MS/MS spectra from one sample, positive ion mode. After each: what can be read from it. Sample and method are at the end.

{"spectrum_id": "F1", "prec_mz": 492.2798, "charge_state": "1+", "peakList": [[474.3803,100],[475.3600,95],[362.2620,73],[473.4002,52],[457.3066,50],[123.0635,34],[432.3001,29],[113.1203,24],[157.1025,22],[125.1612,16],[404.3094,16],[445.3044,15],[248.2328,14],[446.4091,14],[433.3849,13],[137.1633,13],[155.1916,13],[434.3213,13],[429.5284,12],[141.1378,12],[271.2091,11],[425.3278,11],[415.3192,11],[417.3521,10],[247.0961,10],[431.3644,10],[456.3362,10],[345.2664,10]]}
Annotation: The ion is C23H42NO10+. This scan alone may not settle the call. Much of the strong signal is not assigned to this ion. Eluted at 310 s.

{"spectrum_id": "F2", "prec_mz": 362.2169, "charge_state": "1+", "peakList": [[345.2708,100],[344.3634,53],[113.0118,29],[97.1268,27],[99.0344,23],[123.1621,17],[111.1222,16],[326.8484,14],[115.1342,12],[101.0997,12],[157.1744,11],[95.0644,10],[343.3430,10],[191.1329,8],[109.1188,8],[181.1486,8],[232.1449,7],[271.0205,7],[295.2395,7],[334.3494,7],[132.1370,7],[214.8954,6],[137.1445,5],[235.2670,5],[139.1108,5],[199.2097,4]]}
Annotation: The ion is C17H32NO7+. This scan alone may not settle the call. Much of the strong signal is not assigned to this ion. Eluted at 313 s.

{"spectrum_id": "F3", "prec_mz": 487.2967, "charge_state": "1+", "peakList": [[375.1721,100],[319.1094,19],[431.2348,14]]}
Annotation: [M+H]+ of C29H43O4P; best candidate, uncertain: CC(C)(C)c1cc2c(c(C(C)(C)C)c1)OP(=O)(O)Oc1c(cc(C(C)(C)C)cc1C(C)(C)C)C2. Likely class: Organic phosphoric acids and derivatives. Estimated probability 0.54. Eluted at 315 s.
Annotated peaks: 431.2348 C25H36O4P+ (loss of C4H8); 375.1721 C21H28O4P+; 319.1094 C17H20O4P+
Chance of each structure for C29H43O4P [M+H]+: CC(C)(C)c1cc2c(c(C(C)(C)C)c1)OP(=O)(O)Oc1c(cc(C(C)(C)C)cc1C(C)(C)C)C2 0.54; CC(C)(C)c1ccc2c(C(C)(C)C)c1Cc1c(C(C)(C)C)ccc(c1C(C)(C)C)OP(=O)(O)O2 0.04; COP1(=O)Oc2c(cc(C(C)(C)C)cc2C(C)(C)C)-c2cc(C(C)(C)C)cc(C(C)(C)C)c2O1 0.04; CC(C)(C)c1cc2c(c(C(C)(C)C)c1)Cc1c(cc(C(C)(C)C)cc1C(C)(C)C)OP(=O)(O)O2 0.04; not listed 0.34

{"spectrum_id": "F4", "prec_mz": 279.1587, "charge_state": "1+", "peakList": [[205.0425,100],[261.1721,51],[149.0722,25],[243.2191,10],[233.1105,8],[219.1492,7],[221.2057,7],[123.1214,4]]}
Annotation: The ion is C16H23O4+. This scan alone may not settle the call. Much of the strong signal is not assigned to this ion. Eluted at 314 s.

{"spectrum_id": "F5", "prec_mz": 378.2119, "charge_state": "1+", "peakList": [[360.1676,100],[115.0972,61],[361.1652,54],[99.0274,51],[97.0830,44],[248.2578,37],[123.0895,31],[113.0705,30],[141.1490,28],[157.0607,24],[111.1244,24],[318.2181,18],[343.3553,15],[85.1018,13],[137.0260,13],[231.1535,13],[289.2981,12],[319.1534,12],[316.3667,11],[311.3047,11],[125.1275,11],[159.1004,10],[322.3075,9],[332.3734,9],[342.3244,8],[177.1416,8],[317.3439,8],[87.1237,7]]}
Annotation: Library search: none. No confident formula. Fragments with one fitting formula: 157.0607 C6H9N2O3+, 113.0705 C5H9N2O+. Eluted at 323 s.

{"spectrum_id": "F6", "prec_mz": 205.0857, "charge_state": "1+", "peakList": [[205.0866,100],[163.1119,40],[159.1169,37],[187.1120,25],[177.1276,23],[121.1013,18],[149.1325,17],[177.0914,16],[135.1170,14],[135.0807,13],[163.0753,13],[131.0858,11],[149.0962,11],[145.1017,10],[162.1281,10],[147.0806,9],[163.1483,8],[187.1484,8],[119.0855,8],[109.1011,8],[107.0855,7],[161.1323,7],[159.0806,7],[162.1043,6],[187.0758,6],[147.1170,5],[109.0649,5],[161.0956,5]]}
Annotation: Tentative composition C12H13O3+. This scan alone may not settle the call. Eluted at 311 s.

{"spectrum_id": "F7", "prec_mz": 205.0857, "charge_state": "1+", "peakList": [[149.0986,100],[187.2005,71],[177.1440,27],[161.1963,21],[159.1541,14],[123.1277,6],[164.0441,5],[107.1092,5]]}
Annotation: Tentative composition C12H13O3+. Possibly formed in the source. Much of the strong signal is not assigned to this ion. Eluted at 321 s.

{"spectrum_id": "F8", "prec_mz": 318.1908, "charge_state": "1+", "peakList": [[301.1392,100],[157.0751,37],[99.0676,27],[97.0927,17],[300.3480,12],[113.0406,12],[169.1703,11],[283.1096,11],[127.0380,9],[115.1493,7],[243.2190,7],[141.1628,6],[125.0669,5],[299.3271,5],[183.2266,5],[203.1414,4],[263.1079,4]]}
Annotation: The ion is C15H28NO6+. This scan alone may not settle the call. Much of the strong signal is not assigned to this ion. Eluted at 317 s.

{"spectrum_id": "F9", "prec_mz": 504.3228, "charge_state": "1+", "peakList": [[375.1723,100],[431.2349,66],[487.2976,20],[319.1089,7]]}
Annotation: Tentative composition C29H47NO4P+. Estimated probability 0.59. Eluted at 320 s.
Annotated peaks: 487.2976 C29H44O4P+ (loss of NH3); 431.2349 C25H36O4P+ (loss of C4H11N); 375.1723 C21H28O4P+; 319.1089 C17H20O4P+
Chance of each structure for C29H43O4P [M+NH4]+: CC(C)(C)c1cc2c(c(C(C)(C)C)c1)OP(=O)(O)Oc1c(cc(C(C)(C)C)cc1C(C)(C)C)C2 0.47; not listed 0.53

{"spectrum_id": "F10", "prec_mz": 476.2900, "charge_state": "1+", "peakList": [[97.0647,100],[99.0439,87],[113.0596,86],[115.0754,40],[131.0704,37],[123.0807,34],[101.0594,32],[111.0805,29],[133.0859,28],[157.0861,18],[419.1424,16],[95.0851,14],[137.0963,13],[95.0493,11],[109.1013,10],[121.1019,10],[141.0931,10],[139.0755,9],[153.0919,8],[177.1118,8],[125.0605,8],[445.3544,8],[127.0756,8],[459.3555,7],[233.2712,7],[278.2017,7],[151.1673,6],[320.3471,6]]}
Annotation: Tentative composition C29H38N3O3+. This scan alone may not settle the call. Estimated probability 0.77. Eluted at 307 s.
Annotated peaks: 157.0861 C8H13O3+; 153.0919 C9H13O2+; 139.0755 C8H11O2+; 137.0963 C9H13O+; 131.0704 C6H11O3+; 127.0756 C7H11O2+; 125.0605 C7H9O2+; 123.0807 C8H11O+; 121.1019 C9H13+; 115.0754 C6H11O2+; 113.0596 C6H9O2+; 111.0805 C7H11O+; 109.1013 C8H13+; 101.0594 C5H9O2+; 99.0439 C5H7O2+; 97.0647 C6H9O+; 95.0851 C7H11+; 95.0493 C6H7O+

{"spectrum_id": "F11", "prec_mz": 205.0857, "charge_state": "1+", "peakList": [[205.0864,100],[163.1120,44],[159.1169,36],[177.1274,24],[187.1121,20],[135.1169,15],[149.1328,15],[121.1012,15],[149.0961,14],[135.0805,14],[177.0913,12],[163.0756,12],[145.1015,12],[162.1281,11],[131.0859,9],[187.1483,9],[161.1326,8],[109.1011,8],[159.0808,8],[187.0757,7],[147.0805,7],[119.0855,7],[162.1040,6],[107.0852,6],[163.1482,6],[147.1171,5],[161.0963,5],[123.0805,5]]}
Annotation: Tentative composition C12H13O3+. Possibly formed in the source. Eluted at 321 s.

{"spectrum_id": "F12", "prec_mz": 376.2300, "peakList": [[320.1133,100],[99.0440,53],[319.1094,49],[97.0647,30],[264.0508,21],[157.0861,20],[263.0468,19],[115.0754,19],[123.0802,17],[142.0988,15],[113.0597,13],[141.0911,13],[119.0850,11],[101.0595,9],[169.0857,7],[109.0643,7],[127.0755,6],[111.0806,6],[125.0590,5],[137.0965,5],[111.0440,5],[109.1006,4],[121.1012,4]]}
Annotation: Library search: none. No confident formula. Fragments with one fitting formula: 157.0861 C8H13O3+, 141.0911 C8H13O2+, 137.0965 C9H13O+, 127.0755 C7H11O2+, 123.0802 C8H11O+, 115.0754 C6H11O2+, 113.0597 C6H9O2+, 111.0806 C7H11O+, 101.0595 C5H9O2+, 99.0440 C5H7O2+, 97.0647 C6H9O+. Eluted at 306 s.

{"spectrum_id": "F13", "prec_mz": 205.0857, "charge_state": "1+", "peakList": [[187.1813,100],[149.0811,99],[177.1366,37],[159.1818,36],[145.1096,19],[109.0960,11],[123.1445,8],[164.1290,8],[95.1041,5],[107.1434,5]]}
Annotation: Tentative composition C12H13O3+. This scan alone may not settle the call. Much of the strong signal is not assigned to this ion. Eluted at 311 s.

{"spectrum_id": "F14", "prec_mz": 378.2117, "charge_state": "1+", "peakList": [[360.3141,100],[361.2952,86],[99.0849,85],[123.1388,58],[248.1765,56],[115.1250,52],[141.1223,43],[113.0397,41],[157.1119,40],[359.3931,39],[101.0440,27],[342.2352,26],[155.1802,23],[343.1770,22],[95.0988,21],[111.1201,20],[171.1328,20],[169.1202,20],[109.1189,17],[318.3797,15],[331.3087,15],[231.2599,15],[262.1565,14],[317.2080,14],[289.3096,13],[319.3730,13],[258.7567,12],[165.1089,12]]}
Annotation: Tentative composition C17H32NO8+. Much of the strong signal is not assigned to this ion. Eluted at 313 s.

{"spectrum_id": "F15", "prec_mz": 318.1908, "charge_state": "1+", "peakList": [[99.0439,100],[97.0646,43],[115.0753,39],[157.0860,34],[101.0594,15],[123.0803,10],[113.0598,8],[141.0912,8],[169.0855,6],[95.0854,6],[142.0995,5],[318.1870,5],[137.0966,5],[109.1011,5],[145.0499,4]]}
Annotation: Likely formula C15H24O6 ([M+NH4]+, ion C15H28NO6+). Estimated probability 0.87. Eluted at 317 s.
Annotated peaks: 169.0855 C9H13O3+; 157.0860 C8H13O3+; 145.0499 C6H9O4+; 141.0912 C8H13O2+; 137.0966 C9H13O+; 123.0803 C8H11O+; 115.0753 C6H11O2+; 113.0598 C6H9O2+; 109.1011 C8H13+; 101.0594 C5H9O2+; 99.0439 C5H7O2+; 97.0646 C6H9O+; 95.0854 C7H11+
Chance of each structure for C15H24O6 [M+NH4]+: CC=COC1C(C2COC(C)(C)O2)OC2OC(C)(C)OC21 0.11; not listed 0.89

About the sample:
Organism or sample type: Homo sapiens
MS platform: LTQ Orbitrap Velos
Study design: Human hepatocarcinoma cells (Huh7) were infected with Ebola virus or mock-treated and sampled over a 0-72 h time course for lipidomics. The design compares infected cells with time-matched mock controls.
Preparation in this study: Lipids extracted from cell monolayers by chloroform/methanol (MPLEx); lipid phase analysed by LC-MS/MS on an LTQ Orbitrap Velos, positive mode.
Material: hepatocarcinoma cell line cells
Extract: chloroform/methanol lipid phase (MPLEx)
Method: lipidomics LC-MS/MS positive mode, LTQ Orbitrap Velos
Time: 24 h
Treatment: mock infection (no virus)
Study: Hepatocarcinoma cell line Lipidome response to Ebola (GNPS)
